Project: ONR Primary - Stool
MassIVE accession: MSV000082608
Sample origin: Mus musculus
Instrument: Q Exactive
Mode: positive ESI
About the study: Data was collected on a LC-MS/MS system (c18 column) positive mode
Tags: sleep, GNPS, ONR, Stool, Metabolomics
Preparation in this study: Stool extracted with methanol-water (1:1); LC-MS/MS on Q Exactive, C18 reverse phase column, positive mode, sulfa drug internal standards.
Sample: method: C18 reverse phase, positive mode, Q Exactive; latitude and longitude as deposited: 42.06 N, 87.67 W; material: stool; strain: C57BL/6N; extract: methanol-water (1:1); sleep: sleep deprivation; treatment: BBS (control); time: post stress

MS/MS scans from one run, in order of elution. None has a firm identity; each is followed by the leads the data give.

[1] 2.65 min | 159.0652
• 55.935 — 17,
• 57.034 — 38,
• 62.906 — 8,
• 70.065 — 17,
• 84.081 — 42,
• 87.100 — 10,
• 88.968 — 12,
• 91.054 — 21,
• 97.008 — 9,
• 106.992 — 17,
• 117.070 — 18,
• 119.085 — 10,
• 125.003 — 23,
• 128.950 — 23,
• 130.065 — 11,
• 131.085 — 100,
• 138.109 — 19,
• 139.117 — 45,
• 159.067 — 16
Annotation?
Low-mass fragments fit 91.054 C7H7+, 57.034 C3H5O+. Commonly read as 91.054 (benzyl or tropylium), though other structures fit.

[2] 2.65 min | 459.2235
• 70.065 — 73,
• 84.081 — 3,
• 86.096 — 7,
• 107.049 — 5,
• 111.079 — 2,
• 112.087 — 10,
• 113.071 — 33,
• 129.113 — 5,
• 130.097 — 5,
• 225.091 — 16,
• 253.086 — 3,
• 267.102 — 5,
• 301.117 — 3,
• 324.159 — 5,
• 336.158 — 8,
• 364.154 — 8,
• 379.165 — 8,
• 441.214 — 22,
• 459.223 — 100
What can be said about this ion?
Losses from the precursor: H2O to 441.214. Candidate ion formulas, none certain: C23H31N4O6+ 0.77. Top candidate: [M+H]+ of C23H30N4O6. Under C23H31N4O6+: peaks explained: 441.214 C23H29N4O5+, 225.091 C15H13O2+, 113.071 C5H9N2O+, 70.065 C4H8N+.

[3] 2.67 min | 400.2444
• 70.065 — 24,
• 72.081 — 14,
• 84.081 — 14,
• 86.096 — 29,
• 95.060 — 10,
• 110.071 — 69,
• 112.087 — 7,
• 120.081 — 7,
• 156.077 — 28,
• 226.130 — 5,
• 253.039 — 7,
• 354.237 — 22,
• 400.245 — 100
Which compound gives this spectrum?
Candidate ion formulas, none certain: C19H34N3O6+ 0.66. Top candidate: [M+H]+ of C19H33N3O6. Under C19H34N3O6+: peaks explained: 354.237 C18H32N3O4+, 156.077 C6H10N3O2+, 110.071 C5H8N3+, 86.096 C5H12N+, 72.081 C4H10N+, 70.065 C4H8N+.
